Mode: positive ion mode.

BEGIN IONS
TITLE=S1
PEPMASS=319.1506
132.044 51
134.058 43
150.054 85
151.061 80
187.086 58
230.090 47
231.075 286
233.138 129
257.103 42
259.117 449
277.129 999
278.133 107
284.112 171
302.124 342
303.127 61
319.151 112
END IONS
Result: Precursor loses NH3 to 302.124, H2O + NH3 to 284.112. Tentative composition C14H19N6O3+. A better scan would help confirm this. Estimated probability 0.75. RT 117 s.

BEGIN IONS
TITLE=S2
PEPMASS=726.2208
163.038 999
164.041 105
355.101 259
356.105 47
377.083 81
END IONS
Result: Tentatively Chlorogenic Acid, O=C(C=Cc1ccc(O)c(O)c1)OC1CC(O)(C(=O)O)CC(O)C1O or a related isomer (C16H18O9, [2M+NH4]+). Another ion of the same compound would help confirm this. Estimated probability 0.61. RT 122 s.

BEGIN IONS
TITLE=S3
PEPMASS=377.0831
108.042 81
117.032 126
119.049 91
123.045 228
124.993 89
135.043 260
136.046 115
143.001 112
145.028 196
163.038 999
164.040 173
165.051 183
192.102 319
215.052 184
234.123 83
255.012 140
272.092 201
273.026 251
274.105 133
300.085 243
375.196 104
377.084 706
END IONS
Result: [M+Na]+ of C16H18O9; probably Chlorogenic Acid, O=C(C=Cc1ccc(O)c(O)c1)OC1CC(O)(C(=O)O)CC(O)C1O or a near isomer. Estimated probability 0.74. RT 128 s.
Possible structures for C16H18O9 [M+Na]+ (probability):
  Chlorogenic Acid, O=C(C=Cc1ccc(O)c(O)c1)OC1CC(O)(C(=O)O)CC(O)C1O, p=27%
  Cryptochlorogenic acid, O=C(C=Cc1ccc(O)c(O)c1)OC1C(O)CC(O)(C(=O)O)CC1O, p=6%
  1-Caffeoylquinic acid, O=C(C=Cc1ccc(O)c(O)c1)OC1(C(=O)O)CC(O)C(O)C(O)C1, p=5%
  3-O-caffeoyl-2-(2-propyl)-2-hydroxybutanedioic acid, CC(C)C(O)(C(=O)O)C(OC(=O)C=Cc1ccc(O)c(O)c1)C(=O)O, p=4%
  O=COC1(O)CC(O)C(OC(=O)C=Cc2ccc(O)c(O)c2)C(O)C1, p=3%
  none of these, p=55%

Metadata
Organism: Solanum tuberosum
Acquired on: maXis
Preparation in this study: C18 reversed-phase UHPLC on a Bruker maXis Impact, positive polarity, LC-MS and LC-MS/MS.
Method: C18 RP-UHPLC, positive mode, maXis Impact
Title: Food potato 2018
